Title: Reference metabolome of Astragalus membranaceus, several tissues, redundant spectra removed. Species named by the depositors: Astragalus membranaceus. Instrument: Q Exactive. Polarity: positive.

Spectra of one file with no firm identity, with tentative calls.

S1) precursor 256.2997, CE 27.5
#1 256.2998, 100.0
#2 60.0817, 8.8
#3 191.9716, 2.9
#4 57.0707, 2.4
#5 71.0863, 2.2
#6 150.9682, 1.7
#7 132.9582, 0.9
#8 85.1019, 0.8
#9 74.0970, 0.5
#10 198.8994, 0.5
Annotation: Likely Trimethyltetradecylammonium, CCCCCCCCCCCCCC[N+](C)(C)C or a close isomer (C17H38N, [M]+). Likely class: Organonitrogen compounds.
Fragment ions: 57.0707: C4H9+; 60.0817: C3H10N+; 71.0863: C5H11+; 74.0970: C4H12N+; 85.1019: C6H13+; 256.2998: C17H38N+ precursor
Structure candidates for C17H38N [M]+, most likely first: Trimethyltetradecylammonium, CCCCCCCCCCCCCC[N+](C)(C)C (0.80); other (0.20)

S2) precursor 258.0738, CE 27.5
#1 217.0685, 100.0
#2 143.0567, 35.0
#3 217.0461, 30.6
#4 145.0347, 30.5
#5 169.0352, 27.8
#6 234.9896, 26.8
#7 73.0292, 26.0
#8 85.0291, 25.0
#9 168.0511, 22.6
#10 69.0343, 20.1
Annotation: Small ions: 85.0291 C4H5O2+.

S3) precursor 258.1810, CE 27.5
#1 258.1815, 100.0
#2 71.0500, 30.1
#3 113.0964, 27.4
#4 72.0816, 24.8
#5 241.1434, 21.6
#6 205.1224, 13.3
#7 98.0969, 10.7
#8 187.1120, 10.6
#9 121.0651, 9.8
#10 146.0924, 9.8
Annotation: Small ions: 146.0924 C5H12N3O2+, 113.0964 C7H13O+, 98.0969 C6H12N+.

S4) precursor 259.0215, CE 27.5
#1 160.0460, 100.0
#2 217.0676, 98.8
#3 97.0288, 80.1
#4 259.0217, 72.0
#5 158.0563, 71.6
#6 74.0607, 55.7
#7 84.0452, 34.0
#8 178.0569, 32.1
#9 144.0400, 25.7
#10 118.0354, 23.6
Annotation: Small ions: 97.0288 C5H5O2+.

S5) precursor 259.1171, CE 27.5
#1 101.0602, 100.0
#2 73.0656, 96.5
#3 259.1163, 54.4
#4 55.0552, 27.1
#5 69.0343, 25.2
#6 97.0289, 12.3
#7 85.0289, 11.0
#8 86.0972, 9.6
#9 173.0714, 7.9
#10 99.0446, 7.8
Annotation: Small ions: 101.0602 C5H9O2+, 99.0446 C5H7O2+, 97.0289 C5H5O2+, 85.0289 C4H5O2+.

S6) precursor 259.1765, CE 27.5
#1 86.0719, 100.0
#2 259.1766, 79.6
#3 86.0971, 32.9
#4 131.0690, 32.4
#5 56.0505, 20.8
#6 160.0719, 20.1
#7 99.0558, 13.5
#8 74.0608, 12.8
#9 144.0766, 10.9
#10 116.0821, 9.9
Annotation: Tentative composition C11H23N4O3+.
Fragment ions: 56.0505: C3H6N+; 74.0608: C3H8NO+; 86.0719: C3H8N3+; 86.0971: C5H12N+; 99.0558: C4H7N2O+; 116.0821: C4H10N3O+; 144.0766: C5H10N3O2+; 160.0719: C5H10N3O3+ (C6H13N lost); 259.1766: C11H23N4O3+ precursor

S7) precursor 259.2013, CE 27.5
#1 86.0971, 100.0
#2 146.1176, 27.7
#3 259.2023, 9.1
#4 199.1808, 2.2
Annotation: [M+H]+ of C13H26N2O3; a weak lead is Leu-leu-ome, COC(=O)C(CC(C)C)NC(=O)C(N)CC(C)C or something close to it. Likely class: Carboxylic acids and derivatives.
Fragment ions: 86.0971: C5H12N+; 146.1176: C7H16NO2+; 259.2023: C13H27N2O3+ precursor
Structure candidates for C13H26N2O3 [M+H]+, most likely first: Leu-leu-ome, COC(=O)C(CC(C)C)NC(=O)C(N)CC(C)C (0.52); other (0.48)

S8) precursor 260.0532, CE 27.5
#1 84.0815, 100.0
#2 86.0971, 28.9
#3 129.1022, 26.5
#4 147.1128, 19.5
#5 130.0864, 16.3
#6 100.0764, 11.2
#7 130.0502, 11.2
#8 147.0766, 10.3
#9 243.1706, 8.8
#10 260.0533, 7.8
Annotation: Tentative composition C6H15NO8P+. This spectrum alone may not be enough to confirm it.
Fragment ions: 84.0815: C5H10N+; 86.0971: C5H12N+; 100.0764: C5H10NO+; 130.0502: C5H8NO3+; 130.0864: C6H12NO2+; 260.0533: C6H15NO8P+ precursor
Structure candidates for C6H14NO8P [M+H]+, most likely first: glycero-3-phosphoserine, NC(COP(=O)(O)OCC(O)CO)C(=O)O (0.46); other (0.54)
